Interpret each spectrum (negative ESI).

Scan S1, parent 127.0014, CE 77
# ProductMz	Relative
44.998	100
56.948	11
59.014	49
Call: Reads as salt cluster ion (C3H4O4Na-). A better scan would help confirm this. Retention 6.7 min.

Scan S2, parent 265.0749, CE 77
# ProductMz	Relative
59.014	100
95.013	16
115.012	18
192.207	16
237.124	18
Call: C10H17O6S-; most likely C10H18O6S as [M-H]-. No structure assigned. A better scan would help confirm this. Retention 6.7 min.
Peak assignments: 59.014 C2H3O2-

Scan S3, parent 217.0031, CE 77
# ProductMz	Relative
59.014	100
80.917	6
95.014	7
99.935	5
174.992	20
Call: Ion formula probably C4H9O8S-. Another ion of the same compound would help confirm this. Retention 6.7 min.
Peak assignments: 174.992 C2H7O7S- loss of C2H2O | 59.014 C2H3O2- loss of C2H6O6S

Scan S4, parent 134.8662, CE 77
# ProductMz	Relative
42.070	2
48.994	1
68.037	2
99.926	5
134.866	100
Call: Likely inorganic or metal-containing ion. A better scan would help confirm this. The spectrum may be mixed. Retention 6.7 min.

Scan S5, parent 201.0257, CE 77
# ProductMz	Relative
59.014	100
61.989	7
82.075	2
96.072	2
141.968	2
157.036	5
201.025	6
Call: Ranked ion formulas (unconfirmed): C5H13O4S2- (53% of fragment height). Retention 6.7 min.

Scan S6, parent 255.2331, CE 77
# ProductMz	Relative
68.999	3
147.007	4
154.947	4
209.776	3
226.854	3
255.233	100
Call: Ion formula probably C16H31O2-. Retention 6.7 min.

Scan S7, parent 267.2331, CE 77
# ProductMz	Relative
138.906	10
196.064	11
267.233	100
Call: Composition C17H31O2-; not identified further. A better scan would help confirm this. Retention 6.7 min.

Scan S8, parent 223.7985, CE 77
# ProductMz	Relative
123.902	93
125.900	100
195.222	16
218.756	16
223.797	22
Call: Likely inorganic or metal-containing ion. A better scan would help confirm this. Retention 6.7 min.

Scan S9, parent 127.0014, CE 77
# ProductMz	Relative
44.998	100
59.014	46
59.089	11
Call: Reads as salt cluster ion (C3H4O4Na-). A better scan would help confirm this. Retention 6.7 min.

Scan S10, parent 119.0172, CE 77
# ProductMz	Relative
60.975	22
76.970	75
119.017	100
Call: Ion formula probably C4H7O2S-. Retention 6.7 min.
Peak assignments: 119.017 C4H7O2S- precursor | 76.970 CHO2S- loss of C3H6 | 60.975 CHOS- loss of C3H6O

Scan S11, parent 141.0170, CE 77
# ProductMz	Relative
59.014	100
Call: Ion formula probably C4H6NaO4-. Another ion of the same compound would help confirm this. Retention 6.7 min.
Peak assignments: 59.014 C2H3O2- loss of C2H3NaO2

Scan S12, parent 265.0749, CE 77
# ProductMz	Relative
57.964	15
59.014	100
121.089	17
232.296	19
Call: C10H17O6S-; most likely C10H18O6S as [M-H]-. No structure assigned. A better scan would help confirm this. Retention 6.7 min.
Peak assignments: 59.014 C2H3O2-

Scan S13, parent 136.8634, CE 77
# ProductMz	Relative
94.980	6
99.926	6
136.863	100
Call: Likely inorganic or metal-containing ion. A better scan would help confirm this. The spectrum may be mixed. Retention 6.7 min.

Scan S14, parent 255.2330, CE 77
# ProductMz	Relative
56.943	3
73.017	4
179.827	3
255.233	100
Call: Composition C16H31O2-; not identified further. Retention 6.8 min.

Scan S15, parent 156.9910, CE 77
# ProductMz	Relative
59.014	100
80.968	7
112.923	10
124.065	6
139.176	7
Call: Neutral losses: H3PO4 to 59.014. Retention 6.8 min.

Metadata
Species: Escherichia coli
Mass spectrometer: Thermo Orbitrap Exploris 240
Sample: treatment: untreated growth control; time: 4 h; strain: clinical isolate; material: bacterial cell pellet
Data set: Evaluation of in vitro pharmacodynamic drug interactions of ceftazidime-avibactam with tigecycline in ESBL- (extended spectrum beta-lactamase) and carbapenemase producing Escherichia coli
